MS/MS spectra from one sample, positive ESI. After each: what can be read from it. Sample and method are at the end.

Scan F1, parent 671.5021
97.1030 14
125.0952 26 C8H13O+
171.1031 14
189.1115 22 C9H17O4+
199.1364 10
227.1284 95 C12H19O4+
228.1259 11
245.1374 10 C12H21O5+
313.2760 10
361.2815 11
397.2220 96
398.2294 24
415.2326 100 C21H35O8+
416.2394 35
417.2363 13
483.3672 69 C28H51O6+
484.3696 34
485.3811 9 C28H53O6+
621.4007 10
653.4648 66
654.4641 24
669.4714 11
Assignment: Tentative composition C38H71O9+. Estimated probability 0.54. Eluted at 494 s.

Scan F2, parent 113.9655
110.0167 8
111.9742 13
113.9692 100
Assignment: Reads as inorganic or metal-containing ion. A better scan would help confirm this. Estimated probability 0.74. Eluted at 601 s.

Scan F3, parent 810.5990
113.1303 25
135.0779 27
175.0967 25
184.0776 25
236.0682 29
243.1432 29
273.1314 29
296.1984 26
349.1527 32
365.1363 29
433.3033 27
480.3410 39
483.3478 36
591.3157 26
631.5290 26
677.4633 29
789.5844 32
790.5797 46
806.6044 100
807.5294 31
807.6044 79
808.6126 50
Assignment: Tentative composition C46H85NO8P+. Eluted at 433 s.

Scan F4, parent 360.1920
91.0523 5 C7H7+
105.0337 37 C7H5O+
106.0364 13
107.9663 12
123.0405 6 C2H7N2O4+
123.9397 5
129.9880 7
163.0755 100 C10H11O2+
164.0778 8
190.9003 7
260.8622 6
Assignment: Tentative composition C19H26N3O4+. Another ion of the same compound would help confirm this. Estimated probability 0.58. Eluted at 582 s.

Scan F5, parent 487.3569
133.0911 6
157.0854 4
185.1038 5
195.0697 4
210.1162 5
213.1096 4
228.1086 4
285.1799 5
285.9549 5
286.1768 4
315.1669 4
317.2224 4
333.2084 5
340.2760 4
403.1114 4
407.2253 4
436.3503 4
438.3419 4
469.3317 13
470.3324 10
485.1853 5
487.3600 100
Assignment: Tentative composition C25H52NaO7+. Another ion of the same compound would help confirm this. Eluted at 420 s.

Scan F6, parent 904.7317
115.1117 51 C7H15O+
117.0878 90
173.1516 85 C10H21O2+
208.9191 54
211.1117 56 C15H15O+
229.1548 46 C16H21O+
231.1996 63
239.1727 49
250.2126 59 C16H28NO+
267.1711 49 C19H23O+
283.2784 51
289.2349 83 C16H33O4+
309.2736 54 C20H37O2+
347.2802 98
401.2336 51
515.3403 49
744.6179 49
805.4685 63
857.5176 49
887.6757 100
888.6699 51
900.6343 51
Assignment: Tentative composition C58H98NO6+. A better scan would help confirm this. Estimated probability 0.75. Eluted at 472 s.

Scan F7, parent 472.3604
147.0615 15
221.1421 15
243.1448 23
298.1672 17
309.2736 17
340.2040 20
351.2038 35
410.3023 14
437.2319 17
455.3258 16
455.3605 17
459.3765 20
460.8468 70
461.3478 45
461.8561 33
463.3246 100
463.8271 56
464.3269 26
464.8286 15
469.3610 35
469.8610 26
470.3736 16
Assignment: Tentative composition C24H51NNaO6+. Another ion of the same compound would help confirm this. Much of the strong signal is not assigned to this ion. Eluted at 467 s.

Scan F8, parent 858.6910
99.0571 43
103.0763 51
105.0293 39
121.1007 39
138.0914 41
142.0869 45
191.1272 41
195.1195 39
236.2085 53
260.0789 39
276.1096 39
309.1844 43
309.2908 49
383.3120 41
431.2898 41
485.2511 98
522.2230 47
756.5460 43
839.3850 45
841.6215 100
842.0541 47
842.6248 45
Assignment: Tentative composition C56H92NO5+. Another ion of the same compound would help confirm this. Eluted at 476 s.

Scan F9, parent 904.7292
117.0901 58 C6H13O2+
133.0842 56
170.0715 67
177.1209 56
201.0404 53
215.1286 56 C11H19O4+
261.2314 56
307.1897 64 C18H27O4+
357.2005 53 C22H29O4+
435.2173 53
484.3973 53 C28H54NO5+
592.4570 39 C35H62NO6+
635.3793 36
699.4855 61
779.5370 53
803.6470 36 C53H87O5+
887.6547 100
888.6660 42
901.6665 61
902.6344 36
Assignment: Tentative composition C58H98NO6+. A better scan would help confirm this. Estimated probability 0.72. Eluted at 504 s.

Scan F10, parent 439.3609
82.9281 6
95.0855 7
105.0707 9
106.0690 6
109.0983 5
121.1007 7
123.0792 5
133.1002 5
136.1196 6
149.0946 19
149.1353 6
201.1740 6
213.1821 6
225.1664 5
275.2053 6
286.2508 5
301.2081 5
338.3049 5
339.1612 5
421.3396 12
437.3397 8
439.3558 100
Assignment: Tentative composition C30H47O2+. A better scan would help confirm this. Eluted at 497 s.

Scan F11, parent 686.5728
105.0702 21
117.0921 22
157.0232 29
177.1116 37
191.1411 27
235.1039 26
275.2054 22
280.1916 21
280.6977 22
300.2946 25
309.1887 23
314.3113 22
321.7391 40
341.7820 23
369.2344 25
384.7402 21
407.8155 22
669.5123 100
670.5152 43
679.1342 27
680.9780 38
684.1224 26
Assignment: Tentative composition C43H76NO5+. Eluted at 456 s.

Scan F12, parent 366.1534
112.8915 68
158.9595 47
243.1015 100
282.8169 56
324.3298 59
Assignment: Tentative composition C16H25NNaO7+. Another ion of the same compound would help confirm this. Eluted at 581 s.

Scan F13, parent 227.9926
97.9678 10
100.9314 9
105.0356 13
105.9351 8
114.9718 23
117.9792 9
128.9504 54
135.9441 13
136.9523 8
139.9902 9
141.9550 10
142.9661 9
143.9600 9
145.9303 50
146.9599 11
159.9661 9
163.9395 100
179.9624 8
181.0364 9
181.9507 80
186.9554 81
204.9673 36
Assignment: Reads as inorganic or metal-containing ion. Estimated probability 0.80. Eluted at 599 s.

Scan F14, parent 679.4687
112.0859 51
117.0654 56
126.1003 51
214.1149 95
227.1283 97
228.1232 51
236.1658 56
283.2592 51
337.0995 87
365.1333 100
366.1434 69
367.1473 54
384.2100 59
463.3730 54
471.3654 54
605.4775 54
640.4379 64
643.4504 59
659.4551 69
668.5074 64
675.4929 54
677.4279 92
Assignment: Tentative composition C37H68NaO9+. Another ion of the same compound would help confirm this. Eluted at 487 s.

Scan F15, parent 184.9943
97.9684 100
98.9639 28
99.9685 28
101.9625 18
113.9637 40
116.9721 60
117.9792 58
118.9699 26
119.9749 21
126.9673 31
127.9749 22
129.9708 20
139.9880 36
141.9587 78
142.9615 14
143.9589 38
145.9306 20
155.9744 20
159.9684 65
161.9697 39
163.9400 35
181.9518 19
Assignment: Reads as inorganic or metal-containing ion. Estimated probability 0.80. Eluted at 596 s.

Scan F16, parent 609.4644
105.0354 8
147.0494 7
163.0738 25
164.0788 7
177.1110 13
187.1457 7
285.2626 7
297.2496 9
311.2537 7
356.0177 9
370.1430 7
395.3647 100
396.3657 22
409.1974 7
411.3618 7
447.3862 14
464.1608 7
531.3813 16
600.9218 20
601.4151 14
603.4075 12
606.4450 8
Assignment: Tentative composition C34H66NaO7+. Another ion of the same compound would help confirm this. Eluted at 424 s.

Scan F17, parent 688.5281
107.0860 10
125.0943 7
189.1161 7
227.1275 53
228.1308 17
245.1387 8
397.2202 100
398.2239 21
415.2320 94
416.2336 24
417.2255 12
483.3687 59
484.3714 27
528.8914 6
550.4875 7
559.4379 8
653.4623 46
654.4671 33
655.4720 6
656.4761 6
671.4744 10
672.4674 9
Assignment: Tentative composition C38H74NO9+. Much of the strong signal is not assigned to this ion. Eluted at 495 s.

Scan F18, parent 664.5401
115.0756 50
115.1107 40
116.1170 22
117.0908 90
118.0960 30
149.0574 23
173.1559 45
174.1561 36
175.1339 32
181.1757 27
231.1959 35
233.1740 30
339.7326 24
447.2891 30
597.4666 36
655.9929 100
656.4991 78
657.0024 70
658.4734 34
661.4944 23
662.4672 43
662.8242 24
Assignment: Tentative composition C36H74NO9+. A better scan would help confirm this. Eluted at 555 s.

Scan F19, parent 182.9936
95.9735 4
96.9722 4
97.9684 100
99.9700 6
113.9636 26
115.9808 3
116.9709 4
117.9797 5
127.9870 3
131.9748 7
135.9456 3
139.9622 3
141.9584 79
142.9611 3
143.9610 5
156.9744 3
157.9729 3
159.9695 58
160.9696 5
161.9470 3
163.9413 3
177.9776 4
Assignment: Reads as inorganic or metal-containing ion. Estimated probability 0.80. Eluted at 599 s.

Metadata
Sample origin: Homo sapiens
Mass spectrometer: maXis
Material: skin swab
Title: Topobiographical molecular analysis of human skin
